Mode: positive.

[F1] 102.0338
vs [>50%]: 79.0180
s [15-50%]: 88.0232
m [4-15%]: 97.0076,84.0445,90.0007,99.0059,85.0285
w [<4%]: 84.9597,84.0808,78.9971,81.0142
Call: No confident match or formula. Eluted at 11 s.

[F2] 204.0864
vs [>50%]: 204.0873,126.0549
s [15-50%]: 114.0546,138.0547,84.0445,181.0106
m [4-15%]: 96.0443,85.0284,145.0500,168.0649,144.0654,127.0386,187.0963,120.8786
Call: Tentatively N-acetylglucosamine, CC(=O)NC1C(O)OC(CO)C(O)C1O or a related isomer (C8H15NO6, [M+H-H2O]+). Class: Organooxygen compounds. Eluted at 34 s.
Peaks: m/z 84.0445 C4H6NO+ | m/z 85.0284 C4H5O2+ | m/z 96.0443 C5H6NO+ | m/z 114.0546 C5H8NO2+ (C3H6O3 lost) | m/z 126.0549 C6H8NO2+ (C2H6O3 lost) | m/z 127.0386 C6H7O3+ (C2H7NO2 lost) | m/z 138.0547 C7H8NO2+ (CH6O3 lost) | m/z 144.0654 C6H10NO3+ (C2H4O2 lost) | m/z 145.0500 C6H9O4+ (C2H5NO lost) | m/z 168.0649 C8H10NO3+ (2 H2O lost) | m/z 204.0873 precursor

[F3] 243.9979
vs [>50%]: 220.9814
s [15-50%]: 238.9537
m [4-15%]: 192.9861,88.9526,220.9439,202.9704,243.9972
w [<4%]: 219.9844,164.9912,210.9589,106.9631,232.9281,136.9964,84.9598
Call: Likely inorganic or metal-containing ion. Eluted at 50 s.

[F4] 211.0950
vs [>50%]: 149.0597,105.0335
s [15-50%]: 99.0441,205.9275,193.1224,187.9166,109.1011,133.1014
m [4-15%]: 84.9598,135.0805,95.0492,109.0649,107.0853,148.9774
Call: Tentatively 2-(2-Hydroxyethoxy)ethyl benzoate, O=C(OCCOCCO)c1ccccc1 or a related isomer (C11H14O4, [M+H]+). Class: Benzene and substituted derivatives. Eluted at 60 s.
Structure candidates for C11H14O4 [M+H]+, most likely first: 45% 2-(2-Hydroxyethoxy)ethyl benzoate, O=C(OCCOCCO)c1ccccc1 | 55% none of these
Peaks: m/z 95.0492 C6H7O+ | m/z 99.0441 C5H7O2+ | m/z 105.0335 C7H5O+ | m/z 107.0853 C8H11+ | m/z 109.0649 C7H9O+ | m/z 109.1011 C8H13+ | m/z 133.1014 C10H13+ (CH2O4 lost) | m/z 135.0805 C9H11O+ (C2H4O3 lost) | m/z 149.0597 C9H9O2+ (C2H6O2 lost)

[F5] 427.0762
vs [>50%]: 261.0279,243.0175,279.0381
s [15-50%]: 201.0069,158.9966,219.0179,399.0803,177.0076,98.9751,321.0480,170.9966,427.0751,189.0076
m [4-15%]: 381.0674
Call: Likely metal adduct ion. Eluted at 71 s.

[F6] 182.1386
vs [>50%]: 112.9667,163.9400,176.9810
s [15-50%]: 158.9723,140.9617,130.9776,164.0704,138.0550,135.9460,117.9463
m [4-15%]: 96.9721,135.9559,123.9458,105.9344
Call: No confident match or formula. Eluted at 79 s.

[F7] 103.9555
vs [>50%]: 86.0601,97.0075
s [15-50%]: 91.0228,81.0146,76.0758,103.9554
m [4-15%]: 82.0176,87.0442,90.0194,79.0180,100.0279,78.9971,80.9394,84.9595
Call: No annotation. Eluted at 88 s.

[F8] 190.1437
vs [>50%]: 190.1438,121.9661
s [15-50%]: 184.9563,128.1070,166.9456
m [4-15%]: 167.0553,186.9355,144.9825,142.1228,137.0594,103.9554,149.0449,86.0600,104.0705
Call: Likely formula C9H19NO3 ([M+H]+, ion C9H20NO3+). Eluted at 89 s.

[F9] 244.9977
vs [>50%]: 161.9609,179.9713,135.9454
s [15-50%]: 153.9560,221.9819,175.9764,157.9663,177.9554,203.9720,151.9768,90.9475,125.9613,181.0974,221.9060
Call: Likely inorganic or metal-containing ion. Eluted at 93 s.

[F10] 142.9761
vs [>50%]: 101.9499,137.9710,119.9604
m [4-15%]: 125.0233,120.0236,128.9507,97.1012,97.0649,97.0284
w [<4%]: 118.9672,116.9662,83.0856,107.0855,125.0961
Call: Likely inorganic or metal-containing ion. Eluted at 120 s.

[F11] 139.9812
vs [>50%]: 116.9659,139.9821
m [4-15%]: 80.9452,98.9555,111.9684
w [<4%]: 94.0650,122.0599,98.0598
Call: Likely inorganic or metal-containing ion. Eluted at 121 s.

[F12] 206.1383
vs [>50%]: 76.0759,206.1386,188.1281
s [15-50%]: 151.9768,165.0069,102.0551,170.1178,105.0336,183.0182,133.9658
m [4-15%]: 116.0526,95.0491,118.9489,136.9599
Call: Tentatively Dexpanthenol, CC(C)(CO)C(O)C(=O)NCCCO (C9H19NO4, [M+H]+). Eluted at 124 s.
Structure candidates for C9H19NO4 [M+H]+, most likely first: 58% Dexpanthenol, CC(C)(CO)C(O)C(=O)NCCCO | 42% none of these
Peaks: m/z 76.0759 C3H10NO+ | m/z 95.0491 C6H7O+ | m/z 102.0551 C4H8NO2+ | m/z 105.0336 C7H5O+ | m/z 170.1178 C9H16NO2+ (2 H2O lost) | m/z 188.1281 C9H18NO3+ (H2O lost) | m/z 206.1386 precursor

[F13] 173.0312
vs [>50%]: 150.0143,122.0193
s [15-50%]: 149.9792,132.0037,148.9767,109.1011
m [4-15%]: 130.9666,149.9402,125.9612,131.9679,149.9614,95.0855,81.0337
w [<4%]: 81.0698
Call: No confident match or formula. Eluted at 163 s.

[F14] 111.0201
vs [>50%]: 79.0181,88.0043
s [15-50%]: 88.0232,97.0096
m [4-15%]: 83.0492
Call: No annotation. Eluted at 163 s.

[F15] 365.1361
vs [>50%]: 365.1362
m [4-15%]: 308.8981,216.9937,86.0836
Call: The ion is C20H22NaO5+. This ion alone may not settle the call. Eluted at 191 s.

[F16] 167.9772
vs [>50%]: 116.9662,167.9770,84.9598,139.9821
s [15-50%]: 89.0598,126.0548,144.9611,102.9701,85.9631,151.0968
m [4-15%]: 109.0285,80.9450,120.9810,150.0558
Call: Likely inorganic or metal-containing ion. Eluted at 198 s.

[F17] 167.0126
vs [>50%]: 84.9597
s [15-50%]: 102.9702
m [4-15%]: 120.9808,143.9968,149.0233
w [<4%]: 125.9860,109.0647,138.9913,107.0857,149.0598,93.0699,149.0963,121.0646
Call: Likely inorganic or metal-containing ion. Eluted at 293 s.

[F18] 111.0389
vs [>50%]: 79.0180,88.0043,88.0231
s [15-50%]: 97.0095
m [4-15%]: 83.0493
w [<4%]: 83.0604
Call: Unknown. Eluted at 293 s.

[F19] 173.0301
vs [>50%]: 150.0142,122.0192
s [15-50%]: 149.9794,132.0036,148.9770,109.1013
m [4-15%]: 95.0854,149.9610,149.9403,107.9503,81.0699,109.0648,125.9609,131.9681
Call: Not annotated. Eluted at 301 s.

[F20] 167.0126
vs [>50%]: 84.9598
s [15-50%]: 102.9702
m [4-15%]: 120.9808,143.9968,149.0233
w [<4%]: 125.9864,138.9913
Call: Likely inorganic or metal-containing ion. Eluted at 317 s.

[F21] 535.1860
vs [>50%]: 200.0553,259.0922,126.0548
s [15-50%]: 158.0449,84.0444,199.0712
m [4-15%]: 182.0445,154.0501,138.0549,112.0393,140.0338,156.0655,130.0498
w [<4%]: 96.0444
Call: Tentatively CC(=O)NC1C(O)OC(C(=O)O)C(OC2OC(C(=O)O)C(O)C(NC(C)=O)C2NC(C)=O)C1NC(C)=O (C20H30N4O13, [M+H]+). Class: Carboxylic acids and derivatives. Eluted at 323 s.
Structure candidates for C20H30N4O13 [M+H]+, most likely first: 61% CC(=O)NC1C(O)OC(C(=O)O)C(OC2OC(C(=O)O)C(O)C(NC(C)=O)C2NC(C)=O)C1NC(C)=O | 39% none of these
Peaks: m/z 84.0444 C4H6NO+ | m/z 112.0393 C5H6NO2+ | m/z 126.0548 C6H8NO2+ | m/z 130.0498 C5H8NO3+ | m/z 138.0549 C7H8NO2+ | m/z 140.0338 C6H6NO3+ | m/z 154.0501 C7H8NO3+ | m/z 156.0655 C7H10NO3+ | m/z 158.0449 C6H8NO4+ | m/z 182.0445 C8H8NO4+ | m/z 199.0712 C8H11N2O4+ | m/z 200.0553 C8H10NO5+ | m/z 259.0922 C10H15N2O6+

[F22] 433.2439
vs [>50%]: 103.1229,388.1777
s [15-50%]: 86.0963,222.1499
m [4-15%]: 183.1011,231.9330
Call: Fragments with one fitting formula: 103.1229 C5H15N2+, 86.0963 C5H12N+. Eluted at 349 s.

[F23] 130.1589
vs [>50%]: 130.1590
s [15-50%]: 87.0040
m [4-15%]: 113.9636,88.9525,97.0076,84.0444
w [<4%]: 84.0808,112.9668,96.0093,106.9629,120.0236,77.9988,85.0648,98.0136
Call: Tentative composition C8H20N+. Possibly formed in the source. Eluted at 350 s.

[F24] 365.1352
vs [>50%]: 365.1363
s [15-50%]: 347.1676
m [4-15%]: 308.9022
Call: The ion is C20H22NaO5+. This ion alone may not settle the call. Eluted at 355 s.

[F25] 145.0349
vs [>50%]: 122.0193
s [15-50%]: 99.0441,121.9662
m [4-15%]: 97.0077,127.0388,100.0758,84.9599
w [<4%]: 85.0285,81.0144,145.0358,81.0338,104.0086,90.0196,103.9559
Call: No confident match or formula. Eluted at 376 s.

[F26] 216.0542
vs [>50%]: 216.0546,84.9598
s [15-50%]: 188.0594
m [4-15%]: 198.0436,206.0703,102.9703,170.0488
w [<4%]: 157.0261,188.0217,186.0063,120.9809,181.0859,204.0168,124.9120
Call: Reads as calcium adduct ion (CaC8H13N2ONa+). Eluted at 379 s.

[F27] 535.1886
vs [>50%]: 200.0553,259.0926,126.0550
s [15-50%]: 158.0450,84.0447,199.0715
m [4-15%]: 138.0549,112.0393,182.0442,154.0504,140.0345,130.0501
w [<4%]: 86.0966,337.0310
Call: Tentatively CC(=O)NC1C(O)OC(C(=O)O)C(OC2OC(C(=O)O)C(O)C(NC(C)=O)C2NC(C)=O)C1NC(C)=O or a related isomer (C20H30N4O13, [M+H]+). Class: Carboxylic acids and derivatives. Eluted at 390 s.
Structure candidates for C20H30N4O13 [M+H]+, most likely first: 44% CC(=O)NC1C(O)OC(C(=O)O)C(OC2OC(C(=O)O)C(O)C(NC(C)=O)C2NC(C)=O)C1NC(C)=O | 56% none of these
Peaks: m/z 84.0447 C4H6NO+ | m/z 112.0393 C5H6NO2+ | m/z 126.0550 C6H8NO2+ | m/z 130.0501 C5H8NO3+ | m/z 138.0549 C7H8NO2+ | m/z 140.0345 C6H6NO3+ | m/z 154.0504 C7H8NO3+ | m/z 158.0450 C6H8NO4+ | m/z 182.0442 C8H8NO4+ | m/z 199.0715 C8H11N2O4+ | m/z 200.0553 C8H10NO5+ | m/z 259.0926 C10H15N2O6+

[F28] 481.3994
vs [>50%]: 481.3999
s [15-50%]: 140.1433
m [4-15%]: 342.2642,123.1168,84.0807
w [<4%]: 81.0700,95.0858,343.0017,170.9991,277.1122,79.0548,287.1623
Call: Likely Bis(2,2,6,6-tetramethyl-4-piperidyl)sebacate, CC1(C)CC(OC(=O)CCCCCCCCC(=O)OC2CC(C)(C)NC(C)(C)C2)CC(C)(C)N1 (C28H52N2O4, [M+H]+). Class: Fatty Acyls. Eluted at 429 s.
Structure candidates for C28H52N2O4 [M+H]+, most likely first: 81% Bis(2,2,6,6-tetramethyl-4-piperidyl)sebacate, CC1(C)CC(OC(=O)CCCCCCCCC(=O)OC2CC(C)(C)NC(C)(C)C2)CC(C)(C)N1 | 19% none of these
Peaks: m/z 81.0700 C6H9+ | m/z 84.0807 C5H10N+ tetrahydropyridinium (piperidine type) | m/z 123.1168 C9H15+ | m/z 140.1433 C9H18N+ from *C1CC(C)(C)NC(C)(C)C1 | m/z 342.2642 C19H36NO4+ from *OC(=O)CCCCCCCCC(=O)OC1CC(C)(C)NC(C)(C)C1 | m/z 481.3999 precursor

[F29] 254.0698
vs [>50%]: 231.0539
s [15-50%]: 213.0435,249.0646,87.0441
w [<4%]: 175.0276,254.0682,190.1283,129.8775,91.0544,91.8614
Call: Likely metal adduct ion. Eluted at 450 s.
